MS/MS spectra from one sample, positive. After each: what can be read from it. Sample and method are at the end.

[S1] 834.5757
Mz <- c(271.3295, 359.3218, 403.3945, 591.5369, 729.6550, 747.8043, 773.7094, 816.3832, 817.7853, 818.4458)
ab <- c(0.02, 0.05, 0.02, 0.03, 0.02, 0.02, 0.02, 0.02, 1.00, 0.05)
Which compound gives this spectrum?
Ion formula probably C40H84NO16+. This scan alone may not settle the call. Much of the strong signal is not assigned to this ion. Eluted at 890 s.

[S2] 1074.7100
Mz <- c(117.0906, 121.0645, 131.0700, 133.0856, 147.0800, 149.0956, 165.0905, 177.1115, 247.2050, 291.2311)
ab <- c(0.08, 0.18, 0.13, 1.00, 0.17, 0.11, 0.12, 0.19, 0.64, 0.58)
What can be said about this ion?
Ion formula probably C53H104NO20+. Confidence 0.53. Eluted at 890 s.
Chance of each structure for C53H100O20 [M+NH4]+: CCCCCCCCCc1ccc(OCCOCCOCCOCCOCCOCCOCCOCCOCCOCCOCCOCCOCCOCCOCCOCCOCCOCCOCCO)cc1 (44%) | none of these (56%)
Annotated peaks: 291.2311 C19H31O2+ | 247.2050 C17H27O+ | 177.1115 C8H17O4+ | 165.0905 C10H13O2+ | 149.0956 C10H13O+ | 147.0800 C10H11O+ | 133.0856 C6H13O3+ | 131.0700 C6H11O3+ | 121.0645 C8H9O+ | 117.0906 C6H13O2+

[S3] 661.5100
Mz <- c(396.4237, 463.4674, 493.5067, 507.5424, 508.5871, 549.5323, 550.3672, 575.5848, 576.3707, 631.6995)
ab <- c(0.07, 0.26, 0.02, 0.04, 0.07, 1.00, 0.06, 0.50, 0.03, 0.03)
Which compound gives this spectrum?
Reads as inorganic or metal-containing ion. Confidence 0.80. Eluted at 896 s.

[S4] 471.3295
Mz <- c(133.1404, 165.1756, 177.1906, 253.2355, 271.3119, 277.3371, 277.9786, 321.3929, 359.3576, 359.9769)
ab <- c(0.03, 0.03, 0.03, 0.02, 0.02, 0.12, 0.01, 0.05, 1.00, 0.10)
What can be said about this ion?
Ion formula C26H47O7+; adduct and structure open. This scan alone may not settle the call. Much of the strong signal is not assigned to this ion. Eluted at 897 s.

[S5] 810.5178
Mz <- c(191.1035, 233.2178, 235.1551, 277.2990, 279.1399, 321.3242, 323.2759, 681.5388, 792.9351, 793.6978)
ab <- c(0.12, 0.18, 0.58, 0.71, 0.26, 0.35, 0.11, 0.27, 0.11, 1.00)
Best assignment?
Ion formula C40H76NO15+; adduct and structure open. This scan alone may not settle the call. Much of the strong signal is not assigned to this ion. Eluted at 898 s.

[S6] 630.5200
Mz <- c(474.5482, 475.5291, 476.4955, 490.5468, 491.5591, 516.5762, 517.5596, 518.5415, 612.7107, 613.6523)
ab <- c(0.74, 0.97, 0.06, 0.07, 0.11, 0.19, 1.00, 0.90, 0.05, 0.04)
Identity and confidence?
Reads as inorganic or metal-containing ion. This scan alone may not settle the call. Confidence 0.78. Eluted at 904 s.

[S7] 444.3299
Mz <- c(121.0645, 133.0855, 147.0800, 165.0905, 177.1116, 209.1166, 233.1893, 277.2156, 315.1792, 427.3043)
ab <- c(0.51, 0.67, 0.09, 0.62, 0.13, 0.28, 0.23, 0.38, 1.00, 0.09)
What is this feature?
[M+NH4]+ of C24H42O6, probably CC(C)(C)CC(C)(C)c1ccc(OCCOCCOCCOCCOCCO)cc1. Likely class: Benzene and substituted derivatives. Confidence 0.71. Eluted at 907 s.
Chance of each structure for C24H42O6 [M+NH4]+: CC(C)(C)CC(C)(C)c1ccc(OCCOCCOCCOCCOCCO)cc1 (71%) | CCCCCC(C)(C)c1ccc(OCCOCCOCCOCCOCCO)cc1 (4%) | none of these (25%)
Annotated peaks: 427.3043 C24H43O6+ (NH3 lost) | 315.1792 C16H27O6+ (piece *c1ccc(OCCOCCOCCOCCOCCO)cc1) | 233.1893 C16H25O+ (piece *CCOc1ccc(C(C)(C)CC(C)(C)C)cc1) | 209.1166 C12H17O3+ | 165.0905 C10H13O2+ | 147.0800 C10H11O+ | 121.0645 C8H9O+

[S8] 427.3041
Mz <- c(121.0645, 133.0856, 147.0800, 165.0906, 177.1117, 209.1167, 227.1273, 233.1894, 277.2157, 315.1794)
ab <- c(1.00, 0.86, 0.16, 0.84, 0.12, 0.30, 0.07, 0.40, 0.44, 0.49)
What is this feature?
Tentatively CC(C)(C)CC(C)(C)c1ccc(OCCOCCOCCOCCOCCO)cc1 (C24H42O6, [M+H]+). Confidence 0.69. Eluted at 910 s.
Chance of each structure for C24H42O6 [M+H]+: CC(C)(C)CC(C)(C)c1ccc(OCCOCCOCCOCCOCCO)cc1 (69%) | CCCCCC(C)(C)c1ccc(OCCOCCOCCOCCOCCO)cc1 (4%) | none of these (27%)
Annotated peaks: 315.1794 C16H27O6+ | 277.2157 C18H29O2+ | 233.1894 C16H25O+ | 227.1273 C12H19O4+ | 209.1167 C12H17O3+ | 165.0906 C10H13O2+ | 147.0800 C10H11O+ | 121.0645 C8H9O+

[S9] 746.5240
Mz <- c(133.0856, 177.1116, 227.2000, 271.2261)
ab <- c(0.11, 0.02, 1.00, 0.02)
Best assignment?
[M+NH4]+ of C36H72O14; a weak lead is CCCCCCCCCCCC(=O)OCCOCCOCCOCCOCCOCCOCCOCCOCCOCCOCCOCCO or something close to it. Confidence 0.51. Eluted at 911 s.
Chance of each structure for C36H72O14 [M+NH4]+: CCCCCCCCCCCC(=O)OCCOCCOCCOCCOCCOCCOCCOCCOCCOCCOCCOCCO (51%) | none of these (49%)
Annotated peaks: 227.2000 C14H27O2+ | 133.0856 C6H13O3+

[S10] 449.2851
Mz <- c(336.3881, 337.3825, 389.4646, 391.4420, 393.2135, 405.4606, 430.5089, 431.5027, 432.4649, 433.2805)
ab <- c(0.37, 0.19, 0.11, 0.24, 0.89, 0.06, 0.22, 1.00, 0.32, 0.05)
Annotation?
Ion formula C24H42NaO6+; adduct and structure open. This ion alone may not settle the call. Eluted at 915 s.

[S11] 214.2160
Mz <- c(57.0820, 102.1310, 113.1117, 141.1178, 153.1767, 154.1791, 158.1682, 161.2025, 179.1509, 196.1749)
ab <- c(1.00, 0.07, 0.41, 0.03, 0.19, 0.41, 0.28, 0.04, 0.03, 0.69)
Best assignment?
Ion formula probably C13H28NO+. This scan alone may not settle the call. Much of the strong signal is not assigned to this ion. Eluted at 917 s.

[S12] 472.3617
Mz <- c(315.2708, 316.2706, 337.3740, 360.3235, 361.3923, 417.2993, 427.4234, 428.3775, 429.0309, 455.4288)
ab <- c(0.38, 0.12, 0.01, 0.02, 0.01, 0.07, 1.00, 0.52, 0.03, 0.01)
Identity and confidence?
Ion formula probably C26H50NO6+. This scan alone may not settle the call. Much of the strong signal is not assigned to this ion. Eluted at 918 s.

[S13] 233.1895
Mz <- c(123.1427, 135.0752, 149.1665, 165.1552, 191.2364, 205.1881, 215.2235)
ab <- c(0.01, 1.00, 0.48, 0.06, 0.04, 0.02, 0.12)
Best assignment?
Ion formula C16H25O+; adduct and structure open. This scan alone may not settle the call. Much of the strong signal is not assigned to this ion. Eluted at 922 s.

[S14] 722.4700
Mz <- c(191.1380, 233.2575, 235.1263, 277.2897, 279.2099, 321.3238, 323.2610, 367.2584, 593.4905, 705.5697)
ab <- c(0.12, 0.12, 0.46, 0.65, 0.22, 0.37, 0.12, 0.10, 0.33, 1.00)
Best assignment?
Ion formula C36H68NO13+; adduct and structure open. This scan alone may not settle the call. Much of the strong signal is not assigned to this ion. Eluted at 927 s.

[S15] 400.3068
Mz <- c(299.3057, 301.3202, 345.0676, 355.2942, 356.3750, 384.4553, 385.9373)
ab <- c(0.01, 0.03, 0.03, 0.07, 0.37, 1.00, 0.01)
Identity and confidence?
Ion formula probably C22H42NO5+. This scan alone may not settle the call. Much of the strong signal is not assigned to this ion. Eluted at 928 s.

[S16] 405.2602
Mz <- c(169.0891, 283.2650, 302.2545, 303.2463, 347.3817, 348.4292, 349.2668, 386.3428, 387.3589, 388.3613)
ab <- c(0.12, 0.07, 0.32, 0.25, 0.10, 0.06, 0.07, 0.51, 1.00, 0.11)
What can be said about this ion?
Ion formula C22H38NaO5+; adduct and structure open. This ion alone may not settle the call. Eluted at 931 s.

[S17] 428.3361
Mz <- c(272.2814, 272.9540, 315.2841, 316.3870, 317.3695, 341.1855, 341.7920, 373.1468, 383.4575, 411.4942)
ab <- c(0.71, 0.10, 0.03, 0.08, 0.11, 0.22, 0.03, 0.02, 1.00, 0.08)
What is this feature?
Ion formula C24H46NO5+; adduct and structure open. This scan alone may not settle the call. Much of the strong signal is not assigned to this ion. Eluted at 933 s.

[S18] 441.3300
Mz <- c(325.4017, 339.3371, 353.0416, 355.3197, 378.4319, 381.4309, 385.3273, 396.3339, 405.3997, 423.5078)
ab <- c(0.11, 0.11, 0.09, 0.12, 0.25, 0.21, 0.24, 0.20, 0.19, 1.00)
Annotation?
Ion formula C24H45N2O5+; adduct and structure open. This ion alone may not settle the call. Much of the strong signal is not assigned to this ion. Eluted at 934 s.

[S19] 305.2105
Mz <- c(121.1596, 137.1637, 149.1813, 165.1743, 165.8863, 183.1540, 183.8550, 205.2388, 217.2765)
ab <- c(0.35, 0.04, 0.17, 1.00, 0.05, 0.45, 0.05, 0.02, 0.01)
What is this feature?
Ion formula C19H29O3+; adduct and structure open. This scan alone may not settle the call. Much of the strong signal is not assigned to this ion. Eluted at 940 s.

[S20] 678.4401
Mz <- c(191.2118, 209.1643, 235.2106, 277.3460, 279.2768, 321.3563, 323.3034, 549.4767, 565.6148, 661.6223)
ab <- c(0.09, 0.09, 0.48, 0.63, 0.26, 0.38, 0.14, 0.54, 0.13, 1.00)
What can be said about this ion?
Ion formula C34H64NO12+; adduct and structure open. This scan alone may not settle the call. Much of the strong signal is not assigned to this ion. Eluted at 944 s.

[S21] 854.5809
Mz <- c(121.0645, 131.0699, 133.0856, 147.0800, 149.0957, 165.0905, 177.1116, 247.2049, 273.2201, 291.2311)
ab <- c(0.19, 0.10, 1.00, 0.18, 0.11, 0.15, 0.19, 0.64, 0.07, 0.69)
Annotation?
[M+NH4]+ of C43H80O15; a weak lead is CCCCCCCCCc1ccc(OCCOCCOCCOCCOCCOCCOCCOCCOCCOCCOCCOCCOCCOCCO)cc1 or something close to it. Likely class: Phenol ethers. Confidence 0.52. Eluted at 944 s.
Chance of each structure for C43H80O15 [M+NH4]+: CCCCCCCCCc1ccc(OCCOCCOCCOCCOCCOCCOCCOCCOCCOCCOCCOCCOCCOCCO)cc1 (23%) | CCC(C)CCC(CC)c1ccc(OCCOCCOCCOCCOCCOCCOCCOCCOCCOCCOCCOCCOCCOCCO)cc1 (4%) | CCCCCCC(C)(C)c1ccc(OCCOCCOCCOCCOCCOCCOCCOCCOCCOCCOCCOCCOCCOCCO)cc1 (3%) | none of these (70%)
Annotated peaks: 291.2311 C19H31O2+ | 273.2201 C19H29O+ | 247.2049 C17H27O+ | 177.1116 C8H17O4+ | 165.0905 C10H13O2+ | 149.0957 C10H13O+ | 147.0800 C10H11O+ | 133.0856 C6H13O3+ | 131.0699 C6H11O3+ | 121.0645 C8H9O+

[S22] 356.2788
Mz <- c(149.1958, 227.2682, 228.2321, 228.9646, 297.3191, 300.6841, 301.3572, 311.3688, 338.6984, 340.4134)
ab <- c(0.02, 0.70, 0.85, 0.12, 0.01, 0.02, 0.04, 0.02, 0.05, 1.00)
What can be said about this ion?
Ion formula probably C20H38NO4+. This scan alone may not settle the call. Much of the strong signal is not assigned to this ion. Eluted at 948 s.

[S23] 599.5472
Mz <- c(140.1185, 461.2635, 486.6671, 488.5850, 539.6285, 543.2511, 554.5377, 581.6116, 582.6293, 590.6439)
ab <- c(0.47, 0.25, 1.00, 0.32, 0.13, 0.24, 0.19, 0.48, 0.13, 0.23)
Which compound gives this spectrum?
Ion formula probably C35H67N8+. This scan alone may not settle the call. Eluted at 950 s.

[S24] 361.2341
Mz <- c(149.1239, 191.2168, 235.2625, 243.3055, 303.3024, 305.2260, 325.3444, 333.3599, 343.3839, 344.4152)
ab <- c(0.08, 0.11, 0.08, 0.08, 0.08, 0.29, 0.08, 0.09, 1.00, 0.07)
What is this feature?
Ion formula probably C20H34NaO4+. This ion alone may not settle the call. Much of the strong signal is not assigned to this ion. Eluted at 953 s.

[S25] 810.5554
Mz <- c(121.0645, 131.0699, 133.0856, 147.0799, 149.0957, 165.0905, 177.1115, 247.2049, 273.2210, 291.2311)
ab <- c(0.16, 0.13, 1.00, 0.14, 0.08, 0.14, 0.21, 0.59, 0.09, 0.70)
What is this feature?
[M+NH4]+ of C41H76O14; a weak lead is CCCCCCCCCc1ccc(OCCOCCOCCOCCOCCOCCOCCOCCOCCOCCOCCOCCOCCO)cc1 or something close to it. Likely class: Phenol ethers. Confidence 0.53. Eluted at 957 s.
Chance of each structure for C41H76O14 [M+NH4]+: CCCCCCCCCc1ccc(OCCOCCOCCOCCOCCOCCOCCOCCOCCOCCOCCOCCOCCO)cc1 (38%) | CCC(C)CCC(CC)c1ccc(OCCOCCOCCOCCOCCOCCOCCOCCOCCOCCOCCOCCOCCO)cc1 (6%) | CCCCCCC(C)(C)c1ccc(OCCOCCOCCOCCOCCOCCOCCOCCOCCOCCOCCOCCOCCO)cc1 (5%) | CCCCCC(C)(CC)c1ccc(OCCOCCOCCOCCOCCOCCOCCOCCOCCOCCOCCOCCOCCO)cc1 (4%) | none of these (47%)
Annotated peaks: 291.2311 C19H31O2+ | 273.2210 C19H29O+ | 247.2049 C17H27O+ | 177.1115 C8H17O4+ | 165.0905 C10H13O2+ | 149.0957 C10H13O+ | 147.0799 C10H11O+ | 133.0856 C6H13O3+ | 131.0699 C6H11O3+ | 121.0645 C8H9O+

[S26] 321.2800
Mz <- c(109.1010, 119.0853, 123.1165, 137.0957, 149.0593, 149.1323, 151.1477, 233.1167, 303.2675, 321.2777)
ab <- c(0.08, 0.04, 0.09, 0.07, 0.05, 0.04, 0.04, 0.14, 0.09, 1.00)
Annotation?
Likely formula C21H36O2 ([M+H]+, ion C21H37O2+). Confidence 0.74. Eluted at 958 s.
Annotated peaks: 321.2777 C21H37O2+ (precursor) | 303.2675 C21H35O+ (H2O lost) | 151.1477 C11H19+ | 149.1323 C11H17+ | 137.0957 C9H13O+ | 123.1165 C9H15+ | 119.0853 C9H11+ | 109.1010 C8H13+

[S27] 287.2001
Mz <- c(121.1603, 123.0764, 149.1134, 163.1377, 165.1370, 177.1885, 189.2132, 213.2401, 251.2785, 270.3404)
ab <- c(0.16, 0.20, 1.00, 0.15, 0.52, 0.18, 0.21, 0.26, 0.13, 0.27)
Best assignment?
Ion formula probably C19H27O2+. This scan alone may not settle the call. Much of the strong signal is not assigned to this ion. Eluted at 966 s.

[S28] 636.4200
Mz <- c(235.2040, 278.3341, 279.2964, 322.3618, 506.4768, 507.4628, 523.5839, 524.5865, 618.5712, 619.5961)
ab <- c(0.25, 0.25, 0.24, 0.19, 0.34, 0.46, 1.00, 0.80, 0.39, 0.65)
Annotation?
Ion formula probably C32H60NO11+. The selected precursor is its M+2 isotope peak. Eluted at 967 s.

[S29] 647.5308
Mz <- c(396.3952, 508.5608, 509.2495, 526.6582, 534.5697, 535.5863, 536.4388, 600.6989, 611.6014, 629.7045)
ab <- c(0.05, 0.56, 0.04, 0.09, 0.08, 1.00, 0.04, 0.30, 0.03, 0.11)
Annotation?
Reads as inorganic or metal-containing ion. This scan alone may not settle the call. Confidence 0.78. Eluted at 969 s.

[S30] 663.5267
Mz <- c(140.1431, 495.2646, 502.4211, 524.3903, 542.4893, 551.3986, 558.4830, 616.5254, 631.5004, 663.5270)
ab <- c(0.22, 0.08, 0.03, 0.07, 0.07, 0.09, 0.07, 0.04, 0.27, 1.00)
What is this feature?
Losses from the precursor: CH4O to 631.5004. Low-mass fragments fit 140.1431 C9H18N+. Eluted at 970 s.

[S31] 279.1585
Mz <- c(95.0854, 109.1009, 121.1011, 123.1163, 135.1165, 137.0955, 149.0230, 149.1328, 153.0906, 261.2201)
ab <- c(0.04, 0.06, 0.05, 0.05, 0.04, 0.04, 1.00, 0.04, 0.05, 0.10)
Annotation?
Likely formula C16H22O4 ([M+H]+, ion C16H23O4+). Likely class: Benzene and substituted derivatives. Confidence 1.00. Eluted at 971 s.
Chance of each structure for C16H22O4 [M+H]+: Octyl hydrogen phthalate, CCCCCCCCOC(=O)c1ccccc1C(=O)O (16%) | Dibutyl phthalate, CCCCOC(=O)c1ccccc1C(=O)OCCCC (13%) | Diisobutyl phthalate, CC(C)COC(=O)c1ccccc1C(=O)OCC(C)C (11%) | MEHP, CCCCC(CC)COC(=O)c1ccccc1C(=O)O (10%) | none of these (50%)
Annotated peaks: 153.0906 C9H13O2+ | 149.1328 C11H17+ | 149.0230 C8H5O3+ | 137.0955 C9H13O+ | 123.1163 C9H15+ | 121.1011 C9H13+ | 109.1009 C8H13+ | 95.0854 C7H11+

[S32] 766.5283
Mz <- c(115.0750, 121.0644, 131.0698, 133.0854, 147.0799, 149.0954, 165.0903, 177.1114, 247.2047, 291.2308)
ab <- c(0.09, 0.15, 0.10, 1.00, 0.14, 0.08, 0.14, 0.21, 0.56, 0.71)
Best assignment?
[M+NH4]+ of C39H72O13; a weak lead is CCCCCCCCCc1ccc(OCCOCCOCCOCCOCCOCCOCCOCCOCCOCCOCCOCCO)cc1 or something close to it. Likely class: Phenol ethers. Confidence 0.53. Eluted at 972 s.
Chance of each structure for C39H72O13 [M+NH4]+: CCCCCCCCCc1ccc(OCCOCCOCCOCCOCCOCCOCCOCCOCCOCCOCCOCCO)cc1 (36%) | CCC(C)CCC(CC)c1ccc(OCCOCCOCCOCCOCCOCCOCCOCCOCCOCCOCCOCCO)cc1 (4%) | CCCCCCC(C)(C)c1ccc(OCCOCCOCCOCCOCCOCCOCCOCCOCCOCCOCCOCCO)cc1 (3%) | none of these (57%)
Annotated peaks: 291.2308 C19H31O2+ | 247.2047 C17H27O+ | 177.1114 C8H17O4+ | 165.0903 C10H13O2+ | 149.0954 C10H13O+ | 147.0799 C10H11O+ | 133.0854 C6H13O3+ | 131.0698 C6H11O3+ | 121.0644 C8H9O+ | 115.0750 C6H11O2+

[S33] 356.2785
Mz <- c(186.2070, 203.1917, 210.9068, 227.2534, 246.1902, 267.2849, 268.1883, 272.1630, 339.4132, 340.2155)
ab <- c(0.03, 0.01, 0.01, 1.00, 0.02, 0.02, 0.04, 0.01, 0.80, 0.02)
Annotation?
Ion formula C20H38NO4+; adduct and structure open. This scan alone may not settle the call. Much of the strong signal is not assigned to this ion. Eluted at 972 s.

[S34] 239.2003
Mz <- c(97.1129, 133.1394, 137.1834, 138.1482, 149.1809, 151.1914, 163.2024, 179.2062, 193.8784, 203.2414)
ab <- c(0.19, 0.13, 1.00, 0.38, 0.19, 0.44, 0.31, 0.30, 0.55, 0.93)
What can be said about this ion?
Ion formula probably C15H27O2+. This scan alone may not settle the call. Much of the strong signal is not assigned to this ion. Eluted at 978 s.

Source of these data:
Source: Homo sapiens
Mass spectrometer: LTQ Orbitrap Velos
Material: primary human airway epithelial cells
Treatment: mock infection
Time: 0 h
Method: lipidomics LC-MS/MS positive mode, HSS T3 column, LTQ Orbitrap Velos
Dataset: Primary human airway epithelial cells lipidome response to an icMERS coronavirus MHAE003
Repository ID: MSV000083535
